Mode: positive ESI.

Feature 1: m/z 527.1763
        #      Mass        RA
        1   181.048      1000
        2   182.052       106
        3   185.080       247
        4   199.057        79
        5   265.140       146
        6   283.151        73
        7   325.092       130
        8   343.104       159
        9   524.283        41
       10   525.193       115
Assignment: Tentatively COc1cc(C(=O)OCC2OC(Oc3cc(OC)c(OC)c(OC)c3)C(O)C(O)C2O)cc(OC)c1O or a related isomer (C24H30O13, [M+H]+). Class: Tannins. Retention time: 2.9 min.
Peak assignments: 181.048 C9H9O4+ | 185.080 C9H13O4+ | 199.057 C9H11O5+ | 265.140 C15H21O4+ | 283.151 C15H23O5+ | 325.092 C15H17O8+
Structure candidates for C24H30O13 [M+H]+, most likely first: 0.12 COc1cc(C(=O)OCC2OC(Oc3cc(OC)c(OC)c(OC)c3)C(O)C(O)C2O)cc(OC)c1O | 0.04 COc1cc(OC)c(OC2OC(COC(=O)c3cc(OC)c(O)c(OC)c3)C(O)C(O)C2O)c(OC)c1 (in silico) | 0.84 none of these

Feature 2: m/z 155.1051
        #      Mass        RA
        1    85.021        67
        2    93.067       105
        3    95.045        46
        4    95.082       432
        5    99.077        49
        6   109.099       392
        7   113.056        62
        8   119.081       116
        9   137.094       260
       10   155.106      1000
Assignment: Composition C9H15O2+; not identified further. A better scan would help confirm this. Retention time: 3.1 min.

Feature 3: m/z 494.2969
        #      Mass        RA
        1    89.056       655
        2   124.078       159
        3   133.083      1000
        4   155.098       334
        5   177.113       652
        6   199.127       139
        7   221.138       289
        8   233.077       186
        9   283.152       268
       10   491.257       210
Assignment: Best ion formula, uncertain: C27H44NO5S+. A better scan would help confirm this. Retention time: 2.9 min.
Peak assignments: 233.077 C13H13O4+ | 283.152 C15H23O5+

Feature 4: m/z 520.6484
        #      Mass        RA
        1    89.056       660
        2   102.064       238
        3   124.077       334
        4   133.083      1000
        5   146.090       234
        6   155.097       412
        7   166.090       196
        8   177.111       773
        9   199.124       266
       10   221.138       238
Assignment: By mass alone: 146.090 C5H12N3O2+, 102.064 C3H8N3O+. No confident formula. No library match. Retention time: 3.1 min.

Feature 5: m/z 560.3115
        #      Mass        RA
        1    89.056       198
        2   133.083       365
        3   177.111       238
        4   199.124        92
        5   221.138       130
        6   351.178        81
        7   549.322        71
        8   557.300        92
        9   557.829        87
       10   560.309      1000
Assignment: Best ion formula, uncertain: C27H46NO11+. This ion alone may not settle the call. Retention time: 3.0 min.
Peak assignments: 133.083 C6H13O3+ | 177.111 C8H17O4+ | 221.138 C10H21O5+ | 351.178 C19H27O6+ | 560.309 precursor

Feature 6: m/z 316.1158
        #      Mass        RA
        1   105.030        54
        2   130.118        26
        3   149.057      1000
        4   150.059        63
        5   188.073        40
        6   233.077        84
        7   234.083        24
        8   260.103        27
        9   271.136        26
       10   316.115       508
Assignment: Best ion formula, uncertain: C17H18NO5+. This spectrum alone may not be enough to confirm it. Retention time: 3.1 min.
Peak assignments: 149.057 C9H9O2+ | 316.115 precursor

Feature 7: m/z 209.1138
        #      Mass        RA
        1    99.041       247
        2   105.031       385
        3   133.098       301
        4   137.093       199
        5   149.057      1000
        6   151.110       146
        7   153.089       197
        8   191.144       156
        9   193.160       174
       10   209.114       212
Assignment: Best ion formula, uncertain: C10H18NaO3+. A better scan would help confirm this. Retention time: 3.1 min.
Peak assignments: 99.041 C3H8NaO2+ | 105.031 C5H6NaO+ | 137.093 C7H14NaO+ (C3H4O2 lost) | 149.057 C7H10NaO2+ (C3H8O lost) | 209.114 precursor

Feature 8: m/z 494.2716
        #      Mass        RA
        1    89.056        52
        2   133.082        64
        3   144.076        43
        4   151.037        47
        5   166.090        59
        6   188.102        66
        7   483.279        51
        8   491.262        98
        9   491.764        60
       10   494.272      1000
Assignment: Best ion formula, uncertain: C26H40NO8+. This ion alone may not settle the call. Retention time: 2.9 min.

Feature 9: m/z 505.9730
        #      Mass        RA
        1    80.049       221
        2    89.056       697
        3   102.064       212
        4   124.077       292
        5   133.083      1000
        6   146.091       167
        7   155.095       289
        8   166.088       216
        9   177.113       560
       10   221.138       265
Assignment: By mass alone: 102.064 C3H8N3O+, 80.049 C5H6N+. No confident formula. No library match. Retention time: 3.1 min.

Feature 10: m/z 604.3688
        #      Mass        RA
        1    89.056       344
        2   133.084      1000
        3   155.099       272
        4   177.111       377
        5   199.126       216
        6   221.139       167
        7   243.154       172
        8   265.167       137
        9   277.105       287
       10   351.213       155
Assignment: No confident formula. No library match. Retention time: 3.0 min.

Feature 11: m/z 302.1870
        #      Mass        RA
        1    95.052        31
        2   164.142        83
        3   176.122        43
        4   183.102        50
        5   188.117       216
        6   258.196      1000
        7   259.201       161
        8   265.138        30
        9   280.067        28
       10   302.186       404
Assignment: Losses from the precursor: CO2 to 258.196. Tentative formulas, best first: C15H29NO3P+, score 0.25; C17H24N3O2+, score 0.14. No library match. Retention time: 3.1 min.

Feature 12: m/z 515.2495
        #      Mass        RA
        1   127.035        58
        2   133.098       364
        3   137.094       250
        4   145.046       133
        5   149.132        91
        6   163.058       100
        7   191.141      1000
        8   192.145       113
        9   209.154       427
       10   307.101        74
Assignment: C25H39O11+; most likely C25H38O11 as [M+H]+. No structure assigned. Class: Saccharolipids. Retention time: 2.9 min.
Peak assignments: 137.094 C9H13O+ | 149.132 C11H17+ | 163.058 C6H11O5+ | 191.141 C13H19O+ | 209.154 C13H21O2+ | 307.101 C12H19O9+
Structure candidates for C25H38O11 [M+H]+, most likely first: 0.09 CC1=CC(=O)CC(C)(C)C1C=CC(C)OC1OC(CO)C(O)C(OC(=O)CC(C)(O)CC(=O)O)C1O (in silico) | 0.09 CC1=CC(=O)CC(C)(C)C1C=CC(C)OC1OC(COC(=O)CC(C)(O)CC(=O)O)C(O)C(O)C1O (in silico) | 0.82 none of these

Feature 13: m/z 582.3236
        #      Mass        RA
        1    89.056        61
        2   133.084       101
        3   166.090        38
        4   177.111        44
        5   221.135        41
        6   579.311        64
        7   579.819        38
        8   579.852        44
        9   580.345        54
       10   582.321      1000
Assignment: No confident formula. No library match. Retention time: 3.0 min.

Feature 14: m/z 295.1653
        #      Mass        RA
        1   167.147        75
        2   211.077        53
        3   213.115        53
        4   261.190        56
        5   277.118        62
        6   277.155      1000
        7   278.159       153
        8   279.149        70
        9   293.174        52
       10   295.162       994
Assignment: Losses from the precursor: H2O to 277.155. Tentative formulas, best first: C15H23N2O4+, score 0.76. Top candidate: [M+H]+ of C15H22N2O4. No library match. Retention time: 3.0 min.

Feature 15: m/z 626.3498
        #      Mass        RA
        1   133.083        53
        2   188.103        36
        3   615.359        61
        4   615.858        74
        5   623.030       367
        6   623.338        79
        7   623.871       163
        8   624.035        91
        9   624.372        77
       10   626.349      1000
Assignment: Best ion formula, uncertain: C32H52NO11+. A better scan would help confirm this. Retention time: 3.0 min.

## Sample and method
Organism: Homo sapiens
Acquired on: maXis
Material: skin
Clinical group: healthy
Data set: DrugMetabolism
